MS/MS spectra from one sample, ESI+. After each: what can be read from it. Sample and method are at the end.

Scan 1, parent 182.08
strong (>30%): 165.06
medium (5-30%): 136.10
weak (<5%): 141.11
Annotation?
Ion formula C9H12NO3+; adduct and structure open. tR 11.7 min. CE 35.

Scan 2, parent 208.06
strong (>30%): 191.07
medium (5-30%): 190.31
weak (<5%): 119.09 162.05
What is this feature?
Ion formula probably C10H11ClN3+. This scan alone may not settle the call. tR 12.0 min. CE 35.

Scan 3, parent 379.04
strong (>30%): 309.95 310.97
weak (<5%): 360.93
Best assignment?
Reads as inorganic or metal-containing ion. This scan alone may not settle the call. tR 9.0 min. CE 35.

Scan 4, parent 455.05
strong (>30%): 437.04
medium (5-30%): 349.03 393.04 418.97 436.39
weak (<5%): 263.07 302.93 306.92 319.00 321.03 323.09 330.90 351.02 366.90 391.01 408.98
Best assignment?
Reads as inorganic or metal-containing ion. This scan alone may not settle the call. tR 8.0 min. CE 35.

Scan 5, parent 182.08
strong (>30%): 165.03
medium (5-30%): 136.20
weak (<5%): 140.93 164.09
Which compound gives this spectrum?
Ion formula C9H12NO3+; adduct and structure open. This scan alone may not settle the call. The spectrum may be mixed. tR 10.7 min. CE 35.

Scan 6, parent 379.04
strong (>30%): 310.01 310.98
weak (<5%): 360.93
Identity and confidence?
Reads as inorganic or metal-containing ion. This scan alone may not settle the call. tR 9.1 min. CE 35.

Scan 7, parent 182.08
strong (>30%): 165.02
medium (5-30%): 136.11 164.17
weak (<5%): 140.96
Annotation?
Ion formula C9H12NO3+; adduct and structure open. This scan alone may not settle the call. tR 11.3 min. CE 35.

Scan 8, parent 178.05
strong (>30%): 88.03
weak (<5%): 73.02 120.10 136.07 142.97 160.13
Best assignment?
Ion formula C6H12NO3S+; adduct and structure open. Likely class: Carboxylic acids and derivatives. This scan alone may not settle the call. tR 8.6 min. CE 35.

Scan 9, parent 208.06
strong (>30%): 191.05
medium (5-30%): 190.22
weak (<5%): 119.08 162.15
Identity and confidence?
Ion formula probably C10H11ClN3+. This scan alone may not settle the call. tR 12.1 min. CE 35.

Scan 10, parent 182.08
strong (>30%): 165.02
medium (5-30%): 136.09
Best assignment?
Ion formula probably C9H12NO3+. This scan alone may not settle the call. tR 12.4 min. CE 35.

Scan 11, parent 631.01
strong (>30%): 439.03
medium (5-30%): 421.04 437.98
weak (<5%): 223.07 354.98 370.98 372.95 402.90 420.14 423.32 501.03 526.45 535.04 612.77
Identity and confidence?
Reads as inorganic or metal-containing ion. This scan alone may not settle the call. tR 10.5 min. CE 35.

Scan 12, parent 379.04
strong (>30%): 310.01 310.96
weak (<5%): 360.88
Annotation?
Reads as inorganic or metal-containing ion. This scan alone may not settle the call. tR 9.0 min. CE 35.

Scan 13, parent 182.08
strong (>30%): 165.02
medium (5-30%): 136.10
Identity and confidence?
Ion formula probably C9H12NO3+. This scan alone may not settle the call. tR 12.4 min. CE 35.

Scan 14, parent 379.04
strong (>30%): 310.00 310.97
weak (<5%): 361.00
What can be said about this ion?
Reads as inorganic or metal-containing ion. This scan alone may not settle the call. tR 9.1 min. CE 35.

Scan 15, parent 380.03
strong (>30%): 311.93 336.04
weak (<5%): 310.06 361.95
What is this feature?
Reads as inorganic or metal-containing ion. This scan alone may not settle the call. The spectrum may be mixed. tR 8.5 min. CE 35.

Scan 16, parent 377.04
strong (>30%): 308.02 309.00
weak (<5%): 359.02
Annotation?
Reads as inorganic or metal-containing ion. This scan alone may not settle the call. tR 9.4 min. CE 35.

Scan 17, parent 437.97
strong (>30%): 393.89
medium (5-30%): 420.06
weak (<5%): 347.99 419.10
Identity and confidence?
Reads as inorganic or metal-containing ion. tR 10.5 min. CE 35.

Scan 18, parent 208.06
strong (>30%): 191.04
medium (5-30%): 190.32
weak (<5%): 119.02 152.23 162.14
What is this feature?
Ion formula probably C10H11ClN3+. This scan alone may not settle the call. tR 12.1 min. CE 35.
Candidates for C10H10ClN3 [M+H]+, with the chance of each: [4-(4-chloropyrazol-1-yl)phenyl]methanamine, NCc1ccc(-n2cc(Cl)cn2)cc1 0.06; [1-(2-chlorophenyl)pyrazol-3-yl]methanamine, NCc1ccn(-c2ccccc2Cl)n1 0.05; other 0.89

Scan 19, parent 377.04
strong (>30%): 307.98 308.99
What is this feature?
Reads as inorganic or metal-containing ion. This scan alone may not settle the call. tR 9.9 min. CE 35.

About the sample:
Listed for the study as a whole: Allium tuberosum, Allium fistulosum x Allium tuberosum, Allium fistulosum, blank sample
Mass spectrometer: LTQ-FT (Thermo Fisher Scientific)
Sample metadata: organism: Allium fistulosum x Allium tuberosum; tissue: leaf; cultivar: Nakamidori
Project: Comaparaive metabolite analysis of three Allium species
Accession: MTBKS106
